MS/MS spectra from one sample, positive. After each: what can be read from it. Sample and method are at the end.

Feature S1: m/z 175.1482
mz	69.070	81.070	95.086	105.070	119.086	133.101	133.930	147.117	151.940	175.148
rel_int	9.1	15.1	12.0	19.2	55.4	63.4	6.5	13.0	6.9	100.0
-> By mass alone: 147.117 C11H15+, 133.101 C10H13+, 119.086 C9H11+, 105.070 C8H9+, 95.086 C7H11+, 81.070 C6H9+, 69.070 C5H9+. Elutes at 272 s.

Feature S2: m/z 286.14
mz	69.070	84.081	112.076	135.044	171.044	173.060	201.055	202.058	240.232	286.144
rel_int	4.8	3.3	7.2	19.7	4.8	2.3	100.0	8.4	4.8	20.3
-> By mass alone: 112.076 C6H10NO+. Elutes at 272 s.

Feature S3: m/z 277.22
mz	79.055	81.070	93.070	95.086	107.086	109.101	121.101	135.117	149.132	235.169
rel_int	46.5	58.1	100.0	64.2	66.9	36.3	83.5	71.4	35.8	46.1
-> Not annotated. Elutes at 272 s.

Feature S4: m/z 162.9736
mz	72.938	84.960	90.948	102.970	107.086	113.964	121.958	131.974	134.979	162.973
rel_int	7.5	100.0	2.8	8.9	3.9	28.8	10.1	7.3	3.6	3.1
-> Reads as inorganic or metal-containing ion. Estimated probability 0.80. Elutes at 273 s.

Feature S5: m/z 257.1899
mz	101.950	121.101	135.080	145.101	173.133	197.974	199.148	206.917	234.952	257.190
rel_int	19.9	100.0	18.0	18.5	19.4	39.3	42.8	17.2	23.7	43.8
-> By mass alone: 173.133 C13H17+, 145.101 C11H13+, 135.080 C9H11O+. Elutes at 275 s.

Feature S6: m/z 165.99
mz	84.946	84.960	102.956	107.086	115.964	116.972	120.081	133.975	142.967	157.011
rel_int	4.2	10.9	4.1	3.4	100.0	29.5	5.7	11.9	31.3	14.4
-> Reads as inorganic or metal-containing ion. Estimated probability 0.80. Elutes at 275 s.

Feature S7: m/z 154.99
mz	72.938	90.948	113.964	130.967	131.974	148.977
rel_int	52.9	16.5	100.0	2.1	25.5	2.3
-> Reads as inorganic or metal-containing ion. Estimated probability 0.80. Elutes at 275 s.

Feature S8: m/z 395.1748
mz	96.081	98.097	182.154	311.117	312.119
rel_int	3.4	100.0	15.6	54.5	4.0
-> By mass alone: 98.097 C6H12N+. Elutes at 276 s.

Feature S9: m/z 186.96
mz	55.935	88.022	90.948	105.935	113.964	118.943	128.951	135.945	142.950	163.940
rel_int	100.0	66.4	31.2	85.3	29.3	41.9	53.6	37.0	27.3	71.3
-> Reads as inorganic or metal-containing ion. Estimated probability 0.80. Elutes at 276 s.

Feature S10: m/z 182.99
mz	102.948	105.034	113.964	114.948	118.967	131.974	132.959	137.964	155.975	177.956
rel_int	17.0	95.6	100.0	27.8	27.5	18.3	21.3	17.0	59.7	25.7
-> Reads as inorganic or metal-containing ion. Estimated probability 0.80. Elutes at 279 s.

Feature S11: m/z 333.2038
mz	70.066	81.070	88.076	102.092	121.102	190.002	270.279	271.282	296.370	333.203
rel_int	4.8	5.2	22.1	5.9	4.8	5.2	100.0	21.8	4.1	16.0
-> By mass alone: 102.092 C5H12NO+, 88.076 C4H10NO+, 81.070 C6H9+. Elutes at 282 s.

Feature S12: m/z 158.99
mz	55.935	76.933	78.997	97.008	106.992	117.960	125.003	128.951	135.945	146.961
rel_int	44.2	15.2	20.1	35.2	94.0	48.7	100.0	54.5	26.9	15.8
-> Reads as inorganic or metal-containing ion. Estimated probability 0.80. Elutes at 283 s.

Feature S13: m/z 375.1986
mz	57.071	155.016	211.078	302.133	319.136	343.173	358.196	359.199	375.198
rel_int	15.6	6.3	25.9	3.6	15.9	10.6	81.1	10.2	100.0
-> No confident match or formula. Elutes at 284 s.

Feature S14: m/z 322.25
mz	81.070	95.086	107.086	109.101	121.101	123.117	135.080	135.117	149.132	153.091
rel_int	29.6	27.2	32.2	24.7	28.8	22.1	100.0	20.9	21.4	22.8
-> By mass alone: 149.132 C11H17+, 135.080 C9H11O+, 123.117 C9H15+, 109.101 C8H13+, 107.086 C8H11+, 95.086 C7H11+, 81.070 C6H9+. Elutes at 284 s.

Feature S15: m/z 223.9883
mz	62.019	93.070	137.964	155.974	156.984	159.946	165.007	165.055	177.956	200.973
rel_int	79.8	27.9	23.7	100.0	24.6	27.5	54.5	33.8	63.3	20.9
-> Reads as inorganic or metal-containing ion. Estimated probability 0.80. Elutes at 285 s.

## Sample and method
Species: Euphorbiaceae
MS platform: Q-Exactive Plus
Preparation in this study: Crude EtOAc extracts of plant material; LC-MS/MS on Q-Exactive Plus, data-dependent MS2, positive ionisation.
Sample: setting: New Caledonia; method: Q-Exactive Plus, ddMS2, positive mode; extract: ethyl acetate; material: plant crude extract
Project: New Caledonian Euphorbiaceae part2
Repository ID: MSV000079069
